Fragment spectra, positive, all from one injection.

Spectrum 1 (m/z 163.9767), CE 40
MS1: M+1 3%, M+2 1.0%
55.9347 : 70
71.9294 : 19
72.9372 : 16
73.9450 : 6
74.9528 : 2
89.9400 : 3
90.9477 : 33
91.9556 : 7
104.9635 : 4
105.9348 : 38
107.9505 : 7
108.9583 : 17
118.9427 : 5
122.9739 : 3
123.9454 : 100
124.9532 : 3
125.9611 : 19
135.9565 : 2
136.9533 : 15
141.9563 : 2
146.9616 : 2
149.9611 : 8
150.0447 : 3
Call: Reads as inorganic or metal-containing ion. Estimated probability 0.80. Eluted at 346 s.

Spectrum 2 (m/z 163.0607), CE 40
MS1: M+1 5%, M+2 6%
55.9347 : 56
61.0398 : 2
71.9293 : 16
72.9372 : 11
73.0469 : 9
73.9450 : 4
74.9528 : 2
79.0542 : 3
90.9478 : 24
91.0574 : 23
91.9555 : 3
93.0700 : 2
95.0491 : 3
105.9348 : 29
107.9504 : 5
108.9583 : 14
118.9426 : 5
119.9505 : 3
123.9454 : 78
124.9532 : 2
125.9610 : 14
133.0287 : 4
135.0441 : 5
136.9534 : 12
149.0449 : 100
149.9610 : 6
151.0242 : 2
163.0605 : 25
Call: Ion formula probably C6H11O5+. Another ion of the same compound would help confirm this. Much of the strong signal is not assigned to this ion. Eluted at 346 s.

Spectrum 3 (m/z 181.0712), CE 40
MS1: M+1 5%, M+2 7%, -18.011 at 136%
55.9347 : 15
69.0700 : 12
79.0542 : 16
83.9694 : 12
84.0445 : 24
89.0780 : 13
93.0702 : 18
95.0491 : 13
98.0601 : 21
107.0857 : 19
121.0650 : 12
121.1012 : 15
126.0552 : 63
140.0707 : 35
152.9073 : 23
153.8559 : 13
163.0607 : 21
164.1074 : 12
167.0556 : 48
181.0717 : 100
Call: Precursor loses H2O to 163.0607. Small ions: 126.0552 C6H8NO2+, 98.0601 C5H8NO+, 84.0445 C4H6NO+. Commonly read as 84.0445 (glutamate or glutamine fragment), though other structures fit. No confident formula. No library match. Eluted at 347 s.

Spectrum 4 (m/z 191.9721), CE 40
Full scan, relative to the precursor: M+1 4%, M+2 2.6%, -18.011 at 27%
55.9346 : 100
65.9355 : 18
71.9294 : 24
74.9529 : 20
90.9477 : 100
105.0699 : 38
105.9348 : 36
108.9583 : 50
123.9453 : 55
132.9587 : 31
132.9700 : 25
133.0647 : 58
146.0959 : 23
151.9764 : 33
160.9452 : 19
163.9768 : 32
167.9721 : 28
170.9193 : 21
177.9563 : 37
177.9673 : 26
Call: Reads as inorganic or metal-containing ion. Estimated probability 0.80. Eluted at 347 s.

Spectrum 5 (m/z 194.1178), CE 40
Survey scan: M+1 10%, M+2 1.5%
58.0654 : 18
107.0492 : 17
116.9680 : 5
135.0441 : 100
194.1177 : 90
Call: Tentatively (4-carboxyphenyl)methyl-trimethylazanium, C[N+](C)(C)Cc1ccc(C(=O)O)cc1 (C11H16NO2, [M]+). Estimated probability 0.57. Eluted at 348 s.
Chance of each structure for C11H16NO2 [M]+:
- (4-carboxyphenyl)methyl-trimethylazanium, C[N+](C)(C)Cc1ccc(C(=O)O)cc1, p=0.57
- (3-carboxyphenyl)methyl-trimethylazanium, C[N+](C)(C)Cc1cccc(C(=O)O)c1, p=0.06
- not listed, p=0.37
Peaks:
- 194.1177: C11H16NO2+ (precursor)
- 135.0441: C8H7O2+ (C3H9N lost)
- 107.0492: C7H7O+ (C4H9NO lost)
- 58.0654: C3H8N+

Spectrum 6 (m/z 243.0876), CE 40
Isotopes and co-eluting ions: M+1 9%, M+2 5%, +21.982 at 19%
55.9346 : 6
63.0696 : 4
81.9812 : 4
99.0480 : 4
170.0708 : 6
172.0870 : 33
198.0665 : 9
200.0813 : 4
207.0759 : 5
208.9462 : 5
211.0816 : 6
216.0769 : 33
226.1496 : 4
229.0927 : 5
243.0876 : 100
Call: Likely lumichrome, Cc1cc2nc3[nH]c(=O)[nH]c(=O)c3nc2cc1C (C12H10N4O2, [M+H]+). Class: Pteridines and derivatives. A better scan would help confirm this. Estimated probability 0.87. Eluted at 348 s.
Chance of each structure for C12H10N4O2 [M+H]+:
- lumichrome, Cc1cc2nc3[nH]c(=O)[nH]c(=O)c3nc2cc1C, p=0.87
- not listed, p=0.13
Peaks:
- 243.0876: C12H11N4O2+ (precursor)
- 216.0769: C11H10N3O2+ (HCN lost)
- 200.0813: C11H10N3O+ (HNCO lost)
- 198.0665: C11H8N3O+ (CH3NO lost)
- 172.0870: C10H10N3+ (C2HNO2 lost)
- 170.0708: C10H8N3+ (C2H3NO2 lost)

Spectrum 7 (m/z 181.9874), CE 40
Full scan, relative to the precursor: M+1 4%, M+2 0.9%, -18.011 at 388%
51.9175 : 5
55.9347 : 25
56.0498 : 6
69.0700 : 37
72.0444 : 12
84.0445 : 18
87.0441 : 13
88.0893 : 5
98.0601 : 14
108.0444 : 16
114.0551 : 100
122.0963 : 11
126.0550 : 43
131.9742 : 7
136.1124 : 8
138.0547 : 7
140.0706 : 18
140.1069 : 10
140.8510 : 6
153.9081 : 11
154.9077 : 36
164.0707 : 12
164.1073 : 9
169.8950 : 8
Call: Reads as inorganic or metal-containing ion. A better scan would help confirm this. Estimated probability 0.78. Eluted at 348 s.

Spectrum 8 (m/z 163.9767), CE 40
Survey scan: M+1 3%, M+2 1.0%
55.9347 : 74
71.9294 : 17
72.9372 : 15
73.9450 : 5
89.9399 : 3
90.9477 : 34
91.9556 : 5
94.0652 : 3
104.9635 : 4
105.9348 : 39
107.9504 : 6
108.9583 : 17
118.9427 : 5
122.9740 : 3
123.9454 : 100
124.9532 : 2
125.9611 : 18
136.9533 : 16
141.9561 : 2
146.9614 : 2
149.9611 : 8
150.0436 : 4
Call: Reads as inorganic or metal-containing ion. Estimated probability 0.80. Eluted at 350 s.

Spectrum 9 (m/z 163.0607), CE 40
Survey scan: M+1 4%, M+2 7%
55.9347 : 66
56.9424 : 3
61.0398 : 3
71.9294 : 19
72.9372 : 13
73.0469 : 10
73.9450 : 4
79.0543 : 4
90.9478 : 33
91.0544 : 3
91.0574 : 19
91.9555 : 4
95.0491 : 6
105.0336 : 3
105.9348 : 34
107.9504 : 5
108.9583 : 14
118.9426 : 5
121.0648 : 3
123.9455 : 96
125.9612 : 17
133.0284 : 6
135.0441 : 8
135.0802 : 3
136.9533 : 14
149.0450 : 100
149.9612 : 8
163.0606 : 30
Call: Ion formula probably C6H11O5+. Another ion of the same compound would help confirm this. Much of the strong signal is not assigned to this ion. Eluted at 350 s.

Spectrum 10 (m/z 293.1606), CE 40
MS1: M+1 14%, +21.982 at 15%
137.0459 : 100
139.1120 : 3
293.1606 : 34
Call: Tentative formulas, best first: C14H21N4O3+ 0.86. Top candidate: [M+H]+ of C14H20N4O3. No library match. Eluted at 351 s.

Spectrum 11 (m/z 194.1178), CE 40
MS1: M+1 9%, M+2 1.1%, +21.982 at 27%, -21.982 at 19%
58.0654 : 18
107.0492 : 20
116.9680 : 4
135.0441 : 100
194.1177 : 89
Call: Tentatively (4-carboxyphenyl)methyl-trimethylazanium, C[N+](C)(C)Cc1ccc(C(=O)O)cc1 (C11H16NO2, [M]+). Estimated probability 0.58. Eluted at 351 s.
Chance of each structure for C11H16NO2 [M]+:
- (4-carboxyphenyl)methyl-trimethylazanium, C[N+](C)(C)Cc1ccc(C(=O)O)cc1, p=0.58
- (3-carboxyphenyl)methyl-trimethylazanium, C[N+](C)(C)Cc1cccc(C(=O)O)c1, p=0.06
- not listed, p=0.36
Peaks:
- 194.1177: C11H16NO2+ (precursor)
- 135.0441: C8H7O2+ (C3H9N lost)
- 107.0492: C7H7O+ (C4H9NO lost)
- 58.0654: C3H8N+

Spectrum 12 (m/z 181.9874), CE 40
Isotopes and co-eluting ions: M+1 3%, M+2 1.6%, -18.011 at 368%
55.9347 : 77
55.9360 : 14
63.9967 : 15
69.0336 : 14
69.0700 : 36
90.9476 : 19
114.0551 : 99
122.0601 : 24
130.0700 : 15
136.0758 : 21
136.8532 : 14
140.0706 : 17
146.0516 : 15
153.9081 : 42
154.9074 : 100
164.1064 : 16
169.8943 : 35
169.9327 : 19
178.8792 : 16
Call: Reads as inorganic or metal-containing ion. A better scan would help confirm this. Estimated probability 0.78. Eluted at 352 s.

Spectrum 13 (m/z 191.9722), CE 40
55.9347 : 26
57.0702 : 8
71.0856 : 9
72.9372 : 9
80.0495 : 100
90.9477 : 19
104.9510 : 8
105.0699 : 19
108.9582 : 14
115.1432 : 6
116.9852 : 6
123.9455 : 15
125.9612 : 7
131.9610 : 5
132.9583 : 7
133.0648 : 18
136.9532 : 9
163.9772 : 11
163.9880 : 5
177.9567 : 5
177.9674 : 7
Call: Reads as inorganic or metal-containing ion. Estimated probability 0.80. The spectrum may be mixed. Eluted at 354 s.

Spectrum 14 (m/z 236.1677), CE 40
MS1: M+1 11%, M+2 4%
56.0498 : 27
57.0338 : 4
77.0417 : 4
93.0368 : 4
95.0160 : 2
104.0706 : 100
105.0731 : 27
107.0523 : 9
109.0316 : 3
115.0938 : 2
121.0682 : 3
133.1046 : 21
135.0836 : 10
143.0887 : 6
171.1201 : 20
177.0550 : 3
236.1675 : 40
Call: Tentative formulas, best first: C11H26NO2S+ 0.83. Top candidate: [M+H]+ of C11H25NO2S. Under C11H26NO2S+: main product ions: 171.1201 C10H19S+, 143.0887 C8H15S+, 135.0836 C6H15OS+, 133.1046 C7H17S+, 107.0523 C4H11OS+, 104.0706 C4H10NO2+, 77.0417 C3H9S+, 56.0498 C3H6N+. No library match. Eluted at 355 s.

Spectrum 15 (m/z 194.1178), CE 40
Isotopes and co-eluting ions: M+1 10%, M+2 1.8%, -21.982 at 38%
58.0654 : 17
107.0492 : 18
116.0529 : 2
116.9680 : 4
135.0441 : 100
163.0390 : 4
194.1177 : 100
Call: Tentatively (4-carboxyphenyl)methyl-trimethylazanium, C[N+](C)(C)Cc1ccc(C(=O)O)cc1 (C11H16NO2, [M]+). Estimated probability 0.57. Eluted at 355 s.
Chance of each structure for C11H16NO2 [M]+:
- (4-carboxyphenyl)methyl-trimethylazanium, C[N+](C)(C)Cc1ccc(C(=O)O)cc1, p=0.57
- (3-carboxyphenyl)methyl-trimethylazanium, C[N+](C)(C)Cc1cccc(C(=O)O)c1, p=0.06
- not listed, p=0.37
Peaks:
- 194.1177: C11H16NO2+ (precursor)
- 135.0441: C8H7O2+ (C3H9N lost)
- 107.0492: C7H7O+ (C4H9NO lost)
- 58.0654: C3H8N+

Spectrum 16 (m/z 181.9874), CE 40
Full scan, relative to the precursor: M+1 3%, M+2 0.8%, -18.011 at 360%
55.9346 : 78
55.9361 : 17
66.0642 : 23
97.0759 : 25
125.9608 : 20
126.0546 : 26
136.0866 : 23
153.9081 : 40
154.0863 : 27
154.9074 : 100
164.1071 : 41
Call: Reads as inorganic or metal-containing ion. A better scan would help confirm this. Estimated probability 0.78. Eluted at 356 s.

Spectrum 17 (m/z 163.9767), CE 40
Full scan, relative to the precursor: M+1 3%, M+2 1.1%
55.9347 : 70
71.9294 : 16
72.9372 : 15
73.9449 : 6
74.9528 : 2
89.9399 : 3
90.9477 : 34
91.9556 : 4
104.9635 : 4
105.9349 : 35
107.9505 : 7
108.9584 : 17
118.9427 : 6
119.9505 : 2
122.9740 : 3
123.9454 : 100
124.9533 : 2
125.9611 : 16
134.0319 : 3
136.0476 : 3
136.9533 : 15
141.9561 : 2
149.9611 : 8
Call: Reads as inorganic or metal-containing ion. Estimated probability 0.80. Eluted at 357 s.

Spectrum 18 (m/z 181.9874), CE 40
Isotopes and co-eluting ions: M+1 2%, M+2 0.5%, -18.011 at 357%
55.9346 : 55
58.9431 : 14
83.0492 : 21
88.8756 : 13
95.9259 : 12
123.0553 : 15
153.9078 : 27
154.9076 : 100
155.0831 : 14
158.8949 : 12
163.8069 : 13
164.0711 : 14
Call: Reads as inorganic or metal-containing ion. Estimated probability 0.65. Eluted at 360 s.

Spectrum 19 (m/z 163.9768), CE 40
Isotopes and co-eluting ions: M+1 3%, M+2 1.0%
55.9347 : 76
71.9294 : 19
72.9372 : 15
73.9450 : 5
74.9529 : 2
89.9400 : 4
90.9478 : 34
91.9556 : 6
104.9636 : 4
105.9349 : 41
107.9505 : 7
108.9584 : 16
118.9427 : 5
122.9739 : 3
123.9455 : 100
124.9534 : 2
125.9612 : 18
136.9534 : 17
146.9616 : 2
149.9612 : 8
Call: Reads as inorganic or metal-containing ion. Estimated probability 0.80. Eluted at 360 s.

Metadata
Species: Homo sapiens
Mass spectrometer: Thermo Q Exactive HF-X Orbitrap
Method: reversed phase C18, positive mode
Treatment: beta-glucan
Material: monocytes (cultured cells)
This injection: sample source: Cultured cells; chromatography: Reversed phase; ACQUITY UPLC BEH C18 (100 x 2.1mm,1.7um)
Data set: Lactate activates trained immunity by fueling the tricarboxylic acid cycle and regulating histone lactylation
